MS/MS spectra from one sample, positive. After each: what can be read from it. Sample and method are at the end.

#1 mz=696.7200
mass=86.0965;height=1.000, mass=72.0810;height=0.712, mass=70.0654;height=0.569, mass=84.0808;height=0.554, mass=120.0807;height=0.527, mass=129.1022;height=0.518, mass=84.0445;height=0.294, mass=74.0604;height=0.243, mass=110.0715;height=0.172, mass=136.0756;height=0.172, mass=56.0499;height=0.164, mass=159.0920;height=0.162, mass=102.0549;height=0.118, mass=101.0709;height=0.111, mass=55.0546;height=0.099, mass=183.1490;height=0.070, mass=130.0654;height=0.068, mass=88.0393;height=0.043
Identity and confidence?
Fragments with one fitting formula: 159.0920 C10H11N2+, 136.0756 C8H10NO+, 130.0654 C9H8N+, 120.0807 C8H10N+, 102.0549 C4H8NO2+, 101.0709 C4H9N2O+, 86.0965 C5H12N+, 84.0808 C5H10N+, 84.0445 C4H6NO+, 74.0604 C3H8NO+, 72.0810 C4H10N+, 70.0654 C4H8N+, 56.0499 C3H6N+, 55.0546 C4H7+. Candidate ion formulas, none certain: C45H94NO3+ 0.14. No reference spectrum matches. Observed at 4.0 min.

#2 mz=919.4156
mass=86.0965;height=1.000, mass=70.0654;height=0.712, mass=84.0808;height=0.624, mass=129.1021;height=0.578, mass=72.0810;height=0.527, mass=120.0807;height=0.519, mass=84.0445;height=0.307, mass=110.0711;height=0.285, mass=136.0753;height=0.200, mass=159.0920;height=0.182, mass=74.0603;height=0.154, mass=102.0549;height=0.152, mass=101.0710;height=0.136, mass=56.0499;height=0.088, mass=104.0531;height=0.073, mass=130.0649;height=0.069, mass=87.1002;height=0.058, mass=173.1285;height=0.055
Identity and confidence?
Fragments with one fitting formula: 173.1285 C8H17N2O2+, 159.0920 C10H11N2+, 130.0649 C9H8N+, 120.0807 C8H10N+, 110.0711 C5H8N3+, 102.0549 C4H8NO2+, 101.0710 C4H9N2O+, 86.0965 C5H12N+, 84.0808 C5H10N+, 84.0445 C4H6NO+, 74.0603 C3H8NO+, 72.0810 C4H10N+, 70.0654 C4H8N+, 56.0499 C3H6N+. No formula scored well. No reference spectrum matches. Observed at 4.1 min.

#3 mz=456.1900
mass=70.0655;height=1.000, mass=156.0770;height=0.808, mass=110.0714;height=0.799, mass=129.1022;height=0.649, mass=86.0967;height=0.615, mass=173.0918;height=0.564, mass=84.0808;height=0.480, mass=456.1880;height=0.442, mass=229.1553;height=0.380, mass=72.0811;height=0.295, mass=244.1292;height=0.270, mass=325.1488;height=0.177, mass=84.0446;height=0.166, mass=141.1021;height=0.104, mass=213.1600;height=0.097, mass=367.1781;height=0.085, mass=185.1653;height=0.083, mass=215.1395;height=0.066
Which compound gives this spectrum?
Fragments with one fitting formula: 173.0918 C7H13N2O3+, 141.1021 C7H13N2O+, 110.0714 C5H8N3+, 86.0967 C5H12N+, 84.0808 C5H10N+, 84.0446 C4H6NO+, 72.0811 C4H10N+, 70.0655 C4H8N+. No formula scored well. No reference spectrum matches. Observed at 0.7 min.

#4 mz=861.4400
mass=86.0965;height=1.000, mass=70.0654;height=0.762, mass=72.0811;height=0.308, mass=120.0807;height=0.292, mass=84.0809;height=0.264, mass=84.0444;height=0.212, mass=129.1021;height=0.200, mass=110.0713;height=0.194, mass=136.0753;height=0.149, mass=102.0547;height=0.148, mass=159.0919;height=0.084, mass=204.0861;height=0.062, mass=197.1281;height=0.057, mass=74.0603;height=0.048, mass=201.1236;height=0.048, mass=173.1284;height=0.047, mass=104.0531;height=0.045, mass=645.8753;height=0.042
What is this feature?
Fragments with one fitting formula: 159.0919 C10H11N2+, 120.0807 C8H10N+, 110.0713 C5H8N3+, 102.0547 C4H8NO2+, 86.0965 C5H12N+, 84.0809 C5H10N+, 84.0444 C4H6NO+, 72.0811 C4H10N+, 70.0654 C4H8N+. No formula scored well. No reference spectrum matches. Observed at 3.8 min.

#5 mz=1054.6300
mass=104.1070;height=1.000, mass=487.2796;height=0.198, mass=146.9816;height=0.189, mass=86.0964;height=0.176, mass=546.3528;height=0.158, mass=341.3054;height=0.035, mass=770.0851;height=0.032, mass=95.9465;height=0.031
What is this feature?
Fragments with one fitting formula: 104.1070 C5H14NO+, 86.0964 C5H12N+. No formula scored well. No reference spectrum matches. Observed at 6.8 min.

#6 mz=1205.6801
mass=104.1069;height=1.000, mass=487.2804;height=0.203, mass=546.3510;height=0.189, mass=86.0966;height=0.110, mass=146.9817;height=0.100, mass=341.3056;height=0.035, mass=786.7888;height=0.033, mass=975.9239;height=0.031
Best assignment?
Fragments with one fitting formula: 104.1069 C5H14NO+, 86.0966 C5H12N+. No formula scored well. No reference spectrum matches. Observed at 6.7 min.

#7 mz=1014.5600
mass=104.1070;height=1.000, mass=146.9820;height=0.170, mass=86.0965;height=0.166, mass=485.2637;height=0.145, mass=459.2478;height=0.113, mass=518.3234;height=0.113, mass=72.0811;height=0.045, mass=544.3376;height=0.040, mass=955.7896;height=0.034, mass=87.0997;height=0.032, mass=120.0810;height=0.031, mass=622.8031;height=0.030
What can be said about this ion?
Fragments with one fitting formula: 104.1070 C5H14NO+, 86.0965 C5H12N+. No formula scored well. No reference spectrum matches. Observed at 6.7 min.

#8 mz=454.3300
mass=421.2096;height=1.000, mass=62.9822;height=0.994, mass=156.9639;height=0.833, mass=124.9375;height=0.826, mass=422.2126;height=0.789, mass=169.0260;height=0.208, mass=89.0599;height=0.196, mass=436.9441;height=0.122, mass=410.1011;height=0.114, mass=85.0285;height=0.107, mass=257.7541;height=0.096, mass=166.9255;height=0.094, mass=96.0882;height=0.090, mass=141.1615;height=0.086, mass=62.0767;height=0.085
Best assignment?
Fragments with one fitting formula: 89.0599 C4H9O2+, 85.0285 C4H5O2+. No formula scored well. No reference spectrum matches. Observed at 7.8 min.

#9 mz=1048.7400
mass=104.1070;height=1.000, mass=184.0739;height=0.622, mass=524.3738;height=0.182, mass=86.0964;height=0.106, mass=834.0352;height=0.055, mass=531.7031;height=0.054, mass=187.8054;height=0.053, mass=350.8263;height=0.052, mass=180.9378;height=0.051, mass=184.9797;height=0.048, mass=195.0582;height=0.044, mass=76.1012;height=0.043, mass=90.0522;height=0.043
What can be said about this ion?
Composition C52H109N2O14P2+; not identified further. The selected precursor is its M+1 isotope peak. Observed at 7.1 min.

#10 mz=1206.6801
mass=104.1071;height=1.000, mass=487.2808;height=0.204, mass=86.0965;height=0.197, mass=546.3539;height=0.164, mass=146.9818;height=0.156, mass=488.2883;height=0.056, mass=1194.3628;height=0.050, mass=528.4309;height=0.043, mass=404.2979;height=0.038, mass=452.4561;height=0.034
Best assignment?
Fragments with one fitting formula: 104.1071 C5H14NO+, 86.0965 C5H12N+. No formula scored well. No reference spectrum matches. Observed at 7.0 min.

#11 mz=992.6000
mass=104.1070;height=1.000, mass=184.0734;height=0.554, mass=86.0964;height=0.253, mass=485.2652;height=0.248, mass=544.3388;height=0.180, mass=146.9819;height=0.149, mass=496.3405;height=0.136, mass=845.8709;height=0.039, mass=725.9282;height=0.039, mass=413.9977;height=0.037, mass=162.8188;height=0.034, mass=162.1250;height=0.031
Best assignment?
Fragments with one fitting formula: 104.1070 C5H14NO+, 86.0964 C5H12N+. No formula scored well. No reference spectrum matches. Observed at 6.6 min.

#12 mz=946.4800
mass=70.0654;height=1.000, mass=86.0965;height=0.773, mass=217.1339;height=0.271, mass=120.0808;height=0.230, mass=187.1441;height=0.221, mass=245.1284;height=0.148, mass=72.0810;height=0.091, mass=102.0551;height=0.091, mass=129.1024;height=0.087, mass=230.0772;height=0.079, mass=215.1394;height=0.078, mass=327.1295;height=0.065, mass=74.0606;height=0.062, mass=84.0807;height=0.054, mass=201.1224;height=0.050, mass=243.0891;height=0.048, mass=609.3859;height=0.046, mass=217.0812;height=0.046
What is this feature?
Fragments with one fitting formula: 120.0808 C8H10N+, 102.0551 C4H8NO2+, 86.0965 C5H12N+, 84.0807 C5H10N+, 74.0606 C3H8NO+, 72.0810 C4H10N+, 70.0654 C4H8N+. No formula scored well. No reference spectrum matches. Observed at 3.3 min.

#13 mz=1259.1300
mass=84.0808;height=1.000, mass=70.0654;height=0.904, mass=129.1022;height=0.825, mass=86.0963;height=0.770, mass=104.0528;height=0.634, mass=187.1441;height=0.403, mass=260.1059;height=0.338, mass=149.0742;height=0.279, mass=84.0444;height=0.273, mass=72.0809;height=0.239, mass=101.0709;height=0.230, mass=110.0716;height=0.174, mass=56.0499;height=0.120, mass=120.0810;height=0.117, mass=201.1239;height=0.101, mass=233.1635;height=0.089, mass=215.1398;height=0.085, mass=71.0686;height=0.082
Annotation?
Fragments with one fitting formula: 120.0810 C8H10N+, 101.0709 C4H9N2O+, 86.0963 C5H12N+, 84.0808 C5H10N+, 84.0444 C4H6NO+, 72.0809 C4H10N+, 70.0654 C4H8N+, 56.0499 C3H6N+. No formula scored well. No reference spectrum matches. Observed at 4.0 min.

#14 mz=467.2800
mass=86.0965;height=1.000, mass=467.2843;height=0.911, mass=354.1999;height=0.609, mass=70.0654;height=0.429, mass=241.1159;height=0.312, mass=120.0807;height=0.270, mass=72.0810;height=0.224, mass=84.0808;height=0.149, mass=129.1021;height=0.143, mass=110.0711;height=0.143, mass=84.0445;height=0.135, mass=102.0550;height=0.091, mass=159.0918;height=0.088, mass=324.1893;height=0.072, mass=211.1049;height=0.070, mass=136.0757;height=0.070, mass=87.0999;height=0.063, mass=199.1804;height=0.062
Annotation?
Fragments with one fitting formula: 159.0918 C10H11N2+, 136.0757 C8H10NO+, 120.0807 C8H10N+, 110.0711 C5H8N3+, 102.0550 C4H8NO2+, 86.0965 C5H12N+, 84.0808 C5H10N+, 84.0445 C4H6NO+, 72.0810 C4H10N+, 70.0654 C4H8N+. No formula scored well. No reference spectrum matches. Observed at 3.3 min.

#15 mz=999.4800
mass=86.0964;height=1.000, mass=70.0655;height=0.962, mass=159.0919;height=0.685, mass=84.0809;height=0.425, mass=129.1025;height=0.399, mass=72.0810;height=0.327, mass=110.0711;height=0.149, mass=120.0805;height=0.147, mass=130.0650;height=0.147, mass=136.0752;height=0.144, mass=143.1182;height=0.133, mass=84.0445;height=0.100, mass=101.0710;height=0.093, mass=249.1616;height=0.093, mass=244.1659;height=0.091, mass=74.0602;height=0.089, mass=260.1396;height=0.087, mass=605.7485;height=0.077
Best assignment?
Fragments with one fitting formula: 159.0919 C10H11N2+, 143.1182 C7H15N2O+, 130.0650 C9H8N+, 120.0805 C8H10N+, 110.0711 C5H8N3+, 101.0710 C4H9N2O+, 86.0964 C5H12N+, 84.0809 C5H10N+, 84.0445 C4H6NO+, 74.0602 C3H8NO+, 72.0810 C4H10N+, 70.0655 C4H8N+. No formula scored well. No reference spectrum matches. Observed at 4.0 min.

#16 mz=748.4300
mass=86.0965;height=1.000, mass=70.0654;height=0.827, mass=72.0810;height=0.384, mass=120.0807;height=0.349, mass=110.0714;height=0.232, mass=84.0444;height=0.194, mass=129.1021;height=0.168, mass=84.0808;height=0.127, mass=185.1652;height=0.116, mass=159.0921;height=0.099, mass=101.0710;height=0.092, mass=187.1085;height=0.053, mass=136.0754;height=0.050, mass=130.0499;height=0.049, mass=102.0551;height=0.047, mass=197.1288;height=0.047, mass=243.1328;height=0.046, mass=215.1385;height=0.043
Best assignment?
Fragments with one fitting formula: 159.0921 C10H11N2+, 120.0807 C8H10N+, 110.0714 C5H8N3+, 101.0710 C4H9N2O+, 86.0965 C5H12N+, 84.0808 C5H10N+, 84.0444 C4H6NO+, 72.0810 C4H10N+, 70.0654 C4H8N+. No formula scored well. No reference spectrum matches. Observed at 3.5 min.

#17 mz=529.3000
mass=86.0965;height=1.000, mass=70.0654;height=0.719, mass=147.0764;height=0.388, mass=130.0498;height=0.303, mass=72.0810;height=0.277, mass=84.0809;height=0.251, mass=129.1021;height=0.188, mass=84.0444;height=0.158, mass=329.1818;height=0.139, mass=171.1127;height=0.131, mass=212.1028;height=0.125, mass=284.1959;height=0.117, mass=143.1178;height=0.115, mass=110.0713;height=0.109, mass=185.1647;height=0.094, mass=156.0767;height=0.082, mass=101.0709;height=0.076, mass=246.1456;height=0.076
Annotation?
Fragments with one fitting formula: 156.0767 C6H10N3O2+, 147.0764 C5H11N2O3+, 143.1178 C7H15N2O+, 130.0498 C5H8NO3+, 110.0713 C5H8N3+, 101.0709 C4H9N2O+, 86.0965 C5H12N+, 84.0809 C5H10N+, 84.0444 C4H6NO+, 72.0810 C4H10N+, 70.0654 C4H8N+. No formula scored well. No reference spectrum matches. Observed at 2.6 min.

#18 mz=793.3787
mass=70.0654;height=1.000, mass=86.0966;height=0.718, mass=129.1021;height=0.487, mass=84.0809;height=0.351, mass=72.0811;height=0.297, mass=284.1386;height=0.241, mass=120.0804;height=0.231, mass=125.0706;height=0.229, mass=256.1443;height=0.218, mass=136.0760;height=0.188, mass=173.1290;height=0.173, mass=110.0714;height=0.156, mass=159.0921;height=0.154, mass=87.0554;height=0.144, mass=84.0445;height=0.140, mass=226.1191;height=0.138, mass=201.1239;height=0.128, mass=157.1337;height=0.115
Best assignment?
Fragments with one fitting formula: 159.0921 C10H11N2+, 157.1337 C8H17N2O+, 136.0760 C8H10NO+, 120.0804 C8H10N+, 110.0714 C5H8N3+, 87.0554 C3H7N2O+, 86.0966 C5H12N+, 84.0809 C5H10N+, 84.0445 C4H6NO+, 72.0811 C4H10N+, 70.0654 C4H8N+. No formula scored well. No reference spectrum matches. Observed at 3.1 min.

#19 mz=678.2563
mass=86.0965;height=1.000 = C5H12N+, mass=70.0655;height=0.819 = C4H8N+, mass=120.0808;height=0.517 = C8H10N+, mass=72.0812;height=0.399 = C4H10N+, mass=155.0817;height=0.264 = C7H11N2O2+, mass=129.1023;height=0.197, mass=678.2642;height=0.162 = precursor, mass=84.0808;height=0.158 = C5H10N+, mass=110.0716;height=0.148 = C5H8N3+, mass=531.1889;height=0.140, mass=451.2012;height=0.127, mass=84.0445;height=0.106 = C4H6NO+, mass=159.0921;height=0.093 = C10H11N2+, mass=102.0546;height=0.076 = C4H8NO2+, mass=271.0721;height=0.053, mass=127.0865;height=0.051 = C6H11N2O+, mass=215.1395;height=0.051 = C10H19N2O3+, mass=101.0708;height=0.049 = C4H9N2O+
Identity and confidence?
Ion C32H41N5NaO8S+, likely [M+Na]+ of C32H41N5O8S; structure open. Class: Carboxylic acids and derivatives. This ion alone may not settle the call. Observed at 3.7 min.

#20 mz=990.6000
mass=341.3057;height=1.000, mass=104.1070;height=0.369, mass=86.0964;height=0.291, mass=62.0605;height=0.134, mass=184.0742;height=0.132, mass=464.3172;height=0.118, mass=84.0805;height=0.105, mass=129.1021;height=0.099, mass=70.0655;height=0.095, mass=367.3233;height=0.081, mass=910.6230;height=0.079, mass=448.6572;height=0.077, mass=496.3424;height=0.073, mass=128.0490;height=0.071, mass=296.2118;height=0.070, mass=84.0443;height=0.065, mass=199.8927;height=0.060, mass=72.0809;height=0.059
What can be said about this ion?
Fragments with one fitting formula: 128.0490 C9H6N+, 104.1070 C5H14NO+, 86.0964 C5H12N+, 84.0805 C5H10N+, 84.0443 C4H6NO+, 72.0809 C4H10N+, 70.0655 C4H8N+, 62.0605 C2H8NO+. No formula scored well. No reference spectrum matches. Observed at 6.7 min.

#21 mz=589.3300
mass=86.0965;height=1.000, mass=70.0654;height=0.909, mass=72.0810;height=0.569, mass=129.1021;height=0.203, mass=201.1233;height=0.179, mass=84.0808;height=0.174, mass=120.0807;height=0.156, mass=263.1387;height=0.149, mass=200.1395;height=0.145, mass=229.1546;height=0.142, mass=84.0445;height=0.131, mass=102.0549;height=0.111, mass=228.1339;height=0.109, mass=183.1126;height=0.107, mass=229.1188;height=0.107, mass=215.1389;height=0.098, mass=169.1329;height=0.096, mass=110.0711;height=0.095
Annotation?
Fragments with one fitting formula: 120.0807 C8H10N+, 110.0711 C5H8N3+, 102.0549 C4H8NO2+, 86.0965 C5H12N+, 84.0808 C5H10N+, 84.0445 C4H6NO+, 72.0810 C4H10N+, 70.0654 C4H8N+. No formula scored well. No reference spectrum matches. Observed at 3.1 min.

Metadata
Species: Mus musculus
Mass spectrometer: Q Exactive
Study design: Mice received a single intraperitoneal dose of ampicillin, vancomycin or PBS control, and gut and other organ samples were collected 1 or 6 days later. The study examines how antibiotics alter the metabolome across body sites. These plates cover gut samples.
Sample metadata: extract: methanol-water (1:1); method: reverse phase C18, positive ESI, Q Exactive; material: duodenum
Dataset: ABX 3D Mouse Plates 1-16
Accession: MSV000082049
